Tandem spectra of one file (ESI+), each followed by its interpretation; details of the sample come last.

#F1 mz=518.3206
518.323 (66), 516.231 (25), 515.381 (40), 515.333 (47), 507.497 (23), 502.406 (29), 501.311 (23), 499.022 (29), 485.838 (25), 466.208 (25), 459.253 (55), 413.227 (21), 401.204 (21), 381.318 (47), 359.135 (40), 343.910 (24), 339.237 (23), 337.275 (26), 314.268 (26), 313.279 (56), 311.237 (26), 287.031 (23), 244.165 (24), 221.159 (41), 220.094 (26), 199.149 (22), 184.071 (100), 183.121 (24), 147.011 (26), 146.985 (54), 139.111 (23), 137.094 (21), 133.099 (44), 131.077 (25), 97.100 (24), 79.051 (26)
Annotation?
The ion is C24H50NNaO7P+. A better scan would help confirm this. Eluted at 448 s.

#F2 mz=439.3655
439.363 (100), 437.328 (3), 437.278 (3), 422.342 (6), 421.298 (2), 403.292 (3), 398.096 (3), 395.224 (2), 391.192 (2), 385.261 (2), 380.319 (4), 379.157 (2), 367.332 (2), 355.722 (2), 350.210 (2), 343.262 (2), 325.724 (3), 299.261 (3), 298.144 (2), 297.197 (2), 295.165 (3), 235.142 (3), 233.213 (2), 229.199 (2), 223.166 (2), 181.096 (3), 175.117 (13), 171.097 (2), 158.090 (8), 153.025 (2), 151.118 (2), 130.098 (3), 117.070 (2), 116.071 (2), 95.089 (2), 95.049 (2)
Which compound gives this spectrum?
Ion formula probably C24H47N4O3+. Eluted at 448 s.

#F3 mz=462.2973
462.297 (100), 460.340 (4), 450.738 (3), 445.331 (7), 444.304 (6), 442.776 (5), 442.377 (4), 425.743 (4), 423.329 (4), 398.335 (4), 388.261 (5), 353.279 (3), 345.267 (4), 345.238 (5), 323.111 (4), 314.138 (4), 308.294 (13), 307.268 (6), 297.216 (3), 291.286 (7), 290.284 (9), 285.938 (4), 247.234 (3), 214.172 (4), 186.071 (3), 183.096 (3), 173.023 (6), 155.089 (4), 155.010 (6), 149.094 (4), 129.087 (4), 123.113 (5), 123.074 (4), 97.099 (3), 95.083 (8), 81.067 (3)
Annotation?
Ion formula probably C23H45NO6P+. Eluted at 450 s.

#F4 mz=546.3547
546.353 (59, C28H53NO7P+ precursor), 544.419 (6), 544.347 (9), 544.273 (4), 543.379 (5), 543.329 (4), 543.274 (4), 530.380 (5), 524.072 (3), 507.339 (4), 505.232 (3), 498.721 (4), 353.218 (4), 333.170 (3), 315.159 (3), 297.146 (3), 276.102 (3), 263.163 (3), 252.127 (3), 251.133 (4), 217.154 (4), 215.179 (4), 196.952 (3), 191.094 (3), 189.092 (3), 185.076 (5), 184.072 (100, C5H15NO4P+), 146.108 (3), 124.999 (4), 116.068 (8), 112.085 (3), 104.103 (4), 98.058 (3), 95.045 (3), 81.067 (3), 79.051 (3)
Which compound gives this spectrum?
Ion C28H53NO7P+, likely [M+H]+ of C28H52NO7P; structure open. Class: Glycerophospholipids. Eluted at 452 s.

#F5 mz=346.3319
346.331 (100, C20H44NO3+ precursor), 344.320 (1), 329.325 (3), 329.276 (1), 328.320 (13, C20H42NO2+ (loss of H2O)), 328.266 (1), 312.319 (1), 311.314 (2), 310.310 (15, C20H40NO+ (loss of 2 H2O)), 300.288 (1, C18H38NO2+ (loss of C2H6O)), 298.308 (2, C19H40NO+ (loss of CH4O2)), 293.299 (2), 292.303 (3), 284.296 (1), 280.301 (3), 111.117 (1, C8H15+), 109.100 (1), 95.084 (1), 83.085 (1)
Which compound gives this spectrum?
Ion C20H44NO3+, likely [M+H]+ of C20H43NO3; structure open. A better scan would help confirm this. Eluted at 452 s.

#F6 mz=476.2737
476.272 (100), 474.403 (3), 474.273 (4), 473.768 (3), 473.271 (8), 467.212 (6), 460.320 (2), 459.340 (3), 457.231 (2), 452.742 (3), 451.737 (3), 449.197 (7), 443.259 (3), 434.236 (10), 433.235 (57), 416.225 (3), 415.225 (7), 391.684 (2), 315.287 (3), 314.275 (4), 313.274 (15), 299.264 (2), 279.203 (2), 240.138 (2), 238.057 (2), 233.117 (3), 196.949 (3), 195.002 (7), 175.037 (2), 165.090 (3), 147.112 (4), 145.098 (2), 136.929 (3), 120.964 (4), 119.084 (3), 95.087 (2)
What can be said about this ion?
The ion is C21H44NNaO7P+. Eluted at 453 s.

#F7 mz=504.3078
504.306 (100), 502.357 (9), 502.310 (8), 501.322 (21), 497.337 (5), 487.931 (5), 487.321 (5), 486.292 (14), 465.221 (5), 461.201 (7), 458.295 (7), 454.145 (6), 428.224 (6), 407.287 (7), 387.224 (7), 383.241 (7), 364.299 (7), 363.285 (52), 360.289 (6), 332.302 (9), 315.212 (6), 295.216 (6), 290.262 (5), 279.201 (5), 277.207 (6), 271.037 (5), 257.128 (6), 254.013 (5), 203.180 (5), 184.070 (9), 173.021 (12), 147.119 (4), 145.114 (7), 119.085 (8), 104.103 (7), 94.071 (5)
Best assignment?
Ion formula probably C25H47NO7P+. Eluted at 455 s.

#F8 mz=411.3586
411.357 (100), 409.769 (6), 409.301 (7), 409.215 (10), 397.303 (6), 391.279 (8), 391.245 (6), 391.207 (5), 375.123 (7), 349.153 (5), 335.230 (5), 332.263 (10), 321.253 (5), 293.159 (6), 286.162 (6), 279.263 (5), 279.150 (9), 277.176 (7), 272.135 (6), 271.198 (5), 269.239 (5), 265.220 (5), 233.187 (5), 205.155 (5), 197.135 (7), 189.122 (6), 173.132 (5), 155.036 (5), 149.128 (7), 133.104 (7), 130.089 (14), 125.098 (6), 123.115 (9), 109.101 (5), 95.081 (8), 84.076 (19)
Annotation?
Ion formula probably C24H47N2O3+. A better scan would help confirm this. Eluted at 457 s.

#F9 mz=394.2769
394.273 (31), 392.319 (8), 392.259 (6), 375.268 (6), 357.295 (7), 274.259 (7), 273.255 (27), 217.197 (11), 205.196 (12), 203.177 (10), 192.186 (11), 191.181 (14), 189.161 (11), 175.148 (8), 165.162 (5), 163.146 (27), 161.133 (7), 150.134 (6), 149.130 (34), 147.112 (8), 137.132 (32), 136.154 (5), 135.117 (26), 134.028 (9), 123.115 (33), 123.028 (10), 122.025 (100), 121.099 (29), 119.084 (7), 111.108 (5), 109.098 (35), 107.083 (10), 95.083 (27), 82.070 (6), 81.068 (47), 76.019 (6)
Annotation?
The ion is C23H40NO2S+. A better scan would help confirm this. Much of the strong signal is not assigned to this ion. Eluted at 459 s.

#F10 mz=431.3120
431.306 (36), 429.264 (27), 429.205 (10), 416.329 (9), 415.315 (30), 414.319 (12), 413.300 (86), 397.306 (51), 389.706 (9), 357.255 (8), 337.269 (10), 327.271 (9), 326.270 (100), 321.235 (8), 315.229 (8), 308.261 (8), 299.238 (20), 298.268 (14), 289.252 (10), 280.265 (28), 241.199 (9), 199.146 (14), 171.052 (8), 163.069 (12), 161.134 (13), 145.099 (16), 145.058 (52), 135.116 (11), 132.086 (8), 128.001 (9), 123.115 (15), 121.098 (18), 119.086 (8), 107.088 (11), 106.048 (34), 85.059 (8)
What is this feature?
Ion formula probably C22H43N2O6+. A better scan would help confirm this. Eluted at 459 s.

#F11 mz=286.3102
286.309 (100, C18H40NO+ precursor), 277.150 (11), 276.116 (6), 274.159 (7), 271.028 (9), 270.295 (5), 269.283 (6, C18H37O+ (loss of NH3)), 268.298 (93, C18H38N+ (loss of H2O)), 267.233 (7), 267.166 (5), 257.173 (10), 257.085 (6), 256.149 (7), 256.116 (8), 246.993 (7), 236.031 (6), 234.099 (8), 226.021 (7), 211.062 (7), 199.083 (6), 192.050 (8), 184.072 (7), 172.953 (11), 164.984 (5), 154.942 (6), 153.930 (7), 124.997 (11), 104.103 (8), 97.098 (7), 84.047 (7)
Identity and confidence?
Tentatively the lipid SPB 18:0;O (C18H39NO, [M+H]+). Eluted at 460 s.

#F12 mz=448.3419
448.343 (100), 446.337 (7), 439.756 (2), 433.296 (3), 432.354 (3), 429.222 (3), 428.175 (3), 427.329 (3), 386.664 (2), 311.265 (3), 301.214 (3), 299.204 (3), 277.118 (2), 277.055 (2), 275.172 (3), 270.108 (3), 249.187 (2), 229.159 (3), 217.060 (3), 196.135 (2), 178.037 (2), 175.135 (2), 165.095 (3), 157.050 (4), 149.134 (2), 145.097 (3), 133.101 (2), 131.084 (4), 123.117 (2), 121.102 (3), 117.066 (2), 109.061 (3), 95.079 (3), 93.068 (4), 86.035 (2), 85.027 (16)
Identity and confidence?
Ion formula probably C27H46NO4+. Eluted at 461 s.

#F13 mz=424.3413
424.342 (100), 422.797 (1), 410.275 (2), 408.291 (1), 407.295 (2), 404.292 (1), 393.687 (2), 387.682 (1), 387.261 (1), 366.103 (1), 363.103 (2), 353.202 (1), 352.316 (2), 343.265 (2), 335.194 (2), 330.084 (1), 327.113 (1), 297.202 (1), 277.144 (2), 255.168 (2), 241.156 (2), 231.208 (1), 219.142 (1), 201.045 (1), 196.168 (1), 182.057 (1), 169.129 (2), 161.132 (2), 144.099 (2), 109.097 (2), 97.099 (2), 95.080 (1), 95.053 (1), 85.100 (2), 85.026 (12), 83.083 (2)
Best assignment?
Ion formula probably C25H46NO4+. Eluted at 462 s.

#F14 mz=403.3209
387.312 (5), 386.316 (22), 385.311 (100, C26H41O2+ (loss of H2O)), 339.272 (7), 303.227 (6), 263.206 (5), 249.187 (16), 243.208 (6), 231.176 (4), 229.161 (4), 223.171 (8), 215.189 (4), 213.163 (4), 211.147 (4), 203.176 (3), 203.144 (4), 202.163 (3), 201.161 (9), 189.162 (6, C14H21+), 187.143 (4), 175.147 (3), 163.108 (3), 162.132 (8), 161.131 (17), 159.112 (6), 151.111 (8, C10H15O+), 149.130 (7), 147.113 (5), 137.092 (4), 133.100 (5, C10H13+), 121.099 (7), 119.083 (8), 115.039 (3), 101.057 (7), 93.065 (4), 81.067 (9)
What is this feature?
The ion is C26H43O3+. A better scan would help confirm this. Eluted at 463 s.

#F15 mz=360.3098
360.311 (92, C20H42NO4+ precursor), 358.338 (5), 358.283 (8), 358.211 (2), 344.203 (2), 343.304 (24), 343.152 (2), 342.300 (100, C20H40NO3+ (loss of H2O)), 340.858 (2), 326.303 (2), 325.294 (5), 324.288 (21, C20H38NO2+ (loss of 2 H2O)), 317.124 (3), 315.228 (2), 310.671 (3), 306.279 (5, C20H36NO+ (loss of 3 H2O)), 301.304 (2), 300.289 (7, C18H38NO2+ (loss of C2H4O2)), 294.283 (2), 283.281 (4), 282.279 (38, C18H36NO+ (loss of C2H6O3)), 266.281 (3), 265.259 (5), 264.269 (21), 254.283 (7, C17H36N+), 252.266 (4), 237.182 (3), 211.212 (2), 211.155 (2), 171.127 (3), 145.082 (2), 137.129 (2), 130.119 (2), 102.051 (4), 99.075 (3), 83.081 (2)
What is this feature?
Tentatively the lipid Cer 20:0;O3 (C20H41NO4, [M+H]+). A better scan would help confirm this. Eluted at 464 s.

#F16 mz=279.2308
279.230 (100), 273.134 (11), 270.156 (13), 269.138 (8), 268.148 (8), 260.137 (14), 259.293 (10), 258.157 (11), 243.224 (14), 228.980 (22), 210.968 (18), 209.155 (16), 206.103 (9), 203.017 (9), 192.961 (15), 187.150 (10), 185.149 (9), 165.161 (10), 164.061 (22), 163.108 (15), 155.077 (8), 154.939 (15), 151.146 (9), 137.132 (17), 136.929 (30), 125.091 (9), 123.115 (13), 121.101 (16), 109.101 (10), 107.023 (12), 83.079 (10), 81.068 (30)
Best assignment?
Ion formula probably C18H31O2+. Much of the strong signal is not assigned to this ion. Eluted at 468 s.

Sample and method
Sample origin: Mus musculus
MS platform: maXis
Study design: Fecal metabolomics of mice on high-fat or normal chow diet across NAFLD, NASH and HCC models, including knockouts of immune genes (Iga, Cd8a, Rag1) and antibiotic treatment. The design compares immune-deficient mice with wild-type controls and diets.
Sample: extract: ethanol-water (9:1); health: NASH, HCC, no IgA; strain: C57Bl/6; method: reverse phase C18, ESI positive, maXis Impact HD; material: feces; time: 11 months; antibiotics: none; genotype: Iga knockout; treatment: high-fat diet
Title: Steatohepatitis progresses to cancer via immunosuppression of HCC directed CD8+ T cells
